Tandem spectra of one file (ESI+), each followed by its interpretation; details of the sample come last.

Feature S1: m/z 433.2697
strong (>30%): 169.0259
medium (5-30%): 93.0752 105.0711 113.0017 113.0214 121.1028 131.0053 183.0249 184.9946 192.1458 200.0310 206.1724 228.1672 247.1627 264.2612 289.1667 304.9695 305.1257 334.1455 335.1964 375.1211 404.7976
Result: Best ion formula, uncertain: C22H42O6P+. A better scan would help confirm this. Much of the strong signal is not assigned to this ion. Elutes at 7.0 min.

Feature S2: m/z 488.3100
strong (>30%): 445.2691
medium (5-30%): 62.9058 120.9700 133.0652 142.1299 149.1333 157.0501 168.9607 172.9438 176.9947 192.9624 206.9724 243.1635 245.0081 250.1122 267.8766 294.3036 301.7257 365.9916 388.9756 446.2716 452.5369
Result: Likely the lipid LPE O-18:1 (C23H48NO6P, [M+Na]+). Elutes at 7.0 min.
Assigned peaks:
- 445.2691 C21H43NaO6P+ (loss of C2H5N)
- 149.1333 C11H17+
- 133.0652 C9H9O+

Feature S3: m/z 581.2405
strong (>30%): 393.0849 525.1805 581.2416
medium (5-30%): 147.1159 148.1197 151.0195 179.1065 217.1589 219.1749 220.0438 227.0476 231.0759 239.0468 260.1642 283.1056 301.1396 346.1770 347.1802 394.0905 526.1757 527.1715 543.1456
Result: Losses from the precursor: C4H8 to 525.1805. Elutes at 7.2 min.

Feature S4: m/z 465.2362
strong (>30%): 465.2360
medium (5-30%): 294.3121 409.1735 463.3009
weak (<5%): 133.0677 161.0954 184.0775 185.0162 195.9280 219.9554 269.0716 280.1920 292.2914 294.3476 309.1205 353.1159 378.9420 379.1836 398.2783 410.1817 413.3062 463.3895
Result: Best ion formula, uncertain: C25H34N2NaO5+. Another ion of the same compound would help confirm this. Elutes at 7.2 min.

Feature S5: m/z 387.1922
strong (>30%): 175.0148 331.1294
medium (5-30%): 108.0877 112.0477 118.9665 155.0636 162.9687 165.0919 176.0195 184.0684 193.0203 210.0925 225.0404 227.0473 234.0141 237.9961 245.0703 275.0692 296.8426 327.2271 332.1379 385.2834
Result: Likely C#CCCCCC(=O)NC(=O)CC(NC(=O)CCc1ccc(C)cc1)C(=O)O or a close isomer (C21H26N2O5, [M+H]+). Elutes at 7.2 min.
Candidates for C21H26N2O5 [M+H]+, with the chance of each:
- C#CCCCCC(=O)NC(=O)CC(NC(=O)CCc1ccc(C)cc1)C(=O)O: 0.46
- something else: 0.54
Assigned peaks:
- 332.1379 C17H20N2O5+•
- 331.1294 C17H19N2O5+ (loss of C4H8)
- 210.0925 C14H12NO+
- 165.0919 C10H13O2+

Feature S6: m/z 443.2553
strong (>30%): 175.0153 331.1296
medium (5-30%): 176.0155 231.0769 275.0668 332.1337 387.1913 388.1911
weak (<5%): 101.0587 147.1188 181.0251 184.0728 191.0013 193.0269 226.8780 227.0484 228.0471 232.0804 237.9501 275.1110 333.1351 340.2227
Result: Best ion formula, uncertain: C25H35N2O5+. A better scan would help confirm this. Elutes at 7.2 min.
Assigned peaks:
- 387.1913 C21H27N2O5+ (loss of C4H8)
- 331.1296 C17H19N2O5+
- 275.0668 C13H11N2O5+
- 231.0769 C12H11N2O3+

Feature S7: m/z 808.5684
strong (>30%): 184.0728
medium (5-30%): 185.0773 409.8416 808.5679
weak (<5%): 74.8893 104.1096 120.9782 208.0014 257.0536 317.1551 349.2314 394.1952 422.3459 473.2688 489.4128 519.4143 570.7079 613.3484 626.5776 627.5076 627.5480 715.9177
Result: Ion C42H83NO11P+, likely [M+H]+ of C42H82NO11P; structure open. Class: Glycerophospholipids. Elutes at 7.5 min.
Candidates, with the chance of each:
- CCCCCCCCCCCCCCCC(=O)OCC(COP(=O)([O-])OCC[N+](C)(C)C)OC(=O)CCCCCCCC1OOC(CCCCCCCC)O1 as [M+H]+: 0.43
- CCCCCCCCCCCCCCCC(=O)OCC(COP(=O)(O)OCC[N+](C)(C)C)OC(=O)CCCCCCCC1OOOC1CCCCCCCC as [M]+: 0.08
- something else: 0.49
Assigned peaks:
- 808.5679 C42H83NO11P+ precursor
- 627.5480 C38H76O4P+
- 519.4143 C29H60O5P+
- 422.3459 C22H48NO6+
- 184.0728 C5H15NO4P+

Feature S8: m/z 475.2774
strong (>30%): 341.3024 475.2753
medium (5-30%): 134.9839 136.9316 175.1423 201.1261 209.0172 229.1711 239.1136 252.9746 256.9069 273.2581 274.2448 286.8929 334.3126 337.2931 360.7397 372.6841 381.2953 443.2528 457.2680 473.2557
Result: The ion is C22H45NaO7P+. A better scan would help confirm this. Elutes at 7.7 min.

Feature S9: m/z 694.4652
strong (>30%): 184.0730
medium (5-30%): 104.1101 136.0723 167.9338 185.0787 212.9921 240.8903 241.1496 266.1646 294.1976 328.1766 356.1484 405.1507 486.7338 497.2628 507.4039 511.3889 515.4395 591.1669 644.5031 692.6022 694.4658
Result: Best ion formula, uncertain: C35H69NO10P+. Elutes at 7.8 min.
Candidates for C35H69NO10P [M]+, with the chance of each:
- CCCCCCCCCCCC(=O)OC1C(COP(=O)(O)OCC[N+](C)(C)C)OC(OC)C1OC(=O)CCCCCCCCCCC: 0.15
- something else: 0.85
Assigned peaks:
- 694.4658 C35H69NO10P+ precursor
- 511.3889 C30H56O4P+
- 507.4039 C31H55O5+
- 328.1766 C16H26NO6+
- 184.0730 C5H15NO4P+

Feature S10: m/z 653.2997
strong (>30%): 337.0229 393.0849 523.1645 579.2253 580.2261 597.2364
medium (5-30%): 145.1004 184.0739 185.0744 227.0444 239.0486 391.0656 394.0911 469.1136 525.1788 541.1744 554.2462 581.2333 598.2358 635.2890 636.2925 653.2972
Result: Ranked ion formulas (unconfirmed): C34H45N4O7S+ 0.10. Losses from the precursor: H2O to 635.2890, C4H8 to 597.2364. Elutes at 7.9 min.

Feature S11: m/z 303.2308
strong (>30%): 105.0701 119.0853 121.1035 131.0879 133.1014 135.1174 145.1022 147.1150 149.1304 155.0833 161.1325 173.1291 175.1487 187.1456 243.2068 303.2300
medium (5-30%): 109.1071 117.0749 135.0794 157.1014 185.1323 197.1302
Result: The ion is C20H31O2+. Much of the strong signal is not assigned to this ion. Elutes at 8.0 min.

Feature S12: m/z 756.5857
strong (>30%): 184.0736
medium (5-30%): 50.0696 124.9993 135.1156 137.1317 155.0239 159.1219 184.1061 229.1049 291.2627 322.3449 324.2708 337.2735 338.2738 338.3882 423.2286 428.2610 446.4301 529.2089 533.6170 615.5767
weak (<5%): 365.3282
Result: Best ion formula, uncertain: C43H83NO7P+. Elutes at 8.0 min.
Assigned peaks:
- 337.2735 C21H37O3+
- 322.3449 C22H44N+
- 184.0736 C5H15NO4P+
- 137.1317 C10H17+
- 135.1156 C10H15+
- 124.9993 C2H6O4P+

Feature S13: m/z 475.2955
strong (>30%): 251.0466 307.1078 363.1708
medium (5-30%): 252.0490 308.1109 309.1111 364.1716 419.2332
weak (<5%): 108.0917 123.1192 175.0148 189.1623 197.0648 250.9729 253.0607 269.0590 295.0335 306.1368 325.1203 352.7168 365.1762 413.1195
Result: Ion C28H44O4P+, likely [M+H]+ of C28H43O4P; structure open. Class: Organic phosphoric acids and derivatives. Elutes at 8.2 min.
Candidates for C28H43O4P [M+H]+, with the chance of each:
- bis(2,4-ditert-butylphenyl) hydrogen phosphate, CC(C)(C)c1ccc(OP(=O)(O)Oc2ccc(C(C)(C)C)cc2C(C)(C)C)c(C(C)(C)C)c1: 0.30
- bis(2,6-ditert-butylphenyl) hydrogen phosphate, CC(C)(C)c1cccc(C(C)(C)C)c1OP(=O)(O)Oc1c(C(C)(C)C)cccc1C(C)(C)C: 0.07
- CC(C)(C)CC(C)(C)c1ccc(OP(=O)(O)Oc2ccc(C(C)(C)CC(C)(C)C)cc2)cc1: 0.04
- bis(3,5-ditert-butylphenyl) hydrogen phosphate, CC(C)(C)c1cc(OP(=O)(O)Oc2cc(C(C)(C)C)cc(C(C)(C)C)c2)cc(C(C)(C)C)c1: 0.03
- something else: 0.56
Assigned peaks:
- 419.2332 C24H36O4P+ (loss of C4H8)
- 363.1708 C20H28O4P+
- 307.1078 C16H20O4P+
- 251.0466 C12H12O4P+

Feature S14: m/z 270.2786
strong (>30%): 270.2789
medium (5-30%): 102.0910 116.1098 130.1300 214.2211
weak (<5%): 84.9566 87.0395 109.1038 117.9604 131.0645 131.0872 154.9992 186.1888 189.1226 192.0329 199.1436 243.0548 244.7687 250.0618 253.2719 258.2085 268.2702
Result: Best ion formula, uncertain: C17H36NO+. Elutes at 8.4 min.

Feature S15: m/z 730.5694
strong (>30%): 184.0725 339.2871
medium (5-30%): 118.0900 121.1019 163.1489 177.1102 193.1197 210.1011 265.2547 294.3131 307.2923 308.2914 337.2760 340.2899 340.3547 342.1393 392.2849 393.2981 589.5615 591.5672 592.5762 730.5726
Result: Best ion formula, uncertain: C41H81NO7P+. Class: Glycerophospholipids. Elutes at 8.5 min.
Assigned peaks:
- 730.5726 C41H81NO7P+ precursor
- 591.5672 C39H75O3+
- 393.2981 C24H41O4+
- 340.3547 C22H46NO+
- 339.2871 C21H39O3+
- 294.3131 C20H40N+
- 184.0725 C5H15NO4P+
- 163.1489 C12H19+
- 121.1019 C9H13+

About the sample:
Sample origin: Homo sapiens
MS platform: maXis
Material: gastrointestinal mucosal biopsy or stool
Method: organic extract, maXis
Title: Human dataset
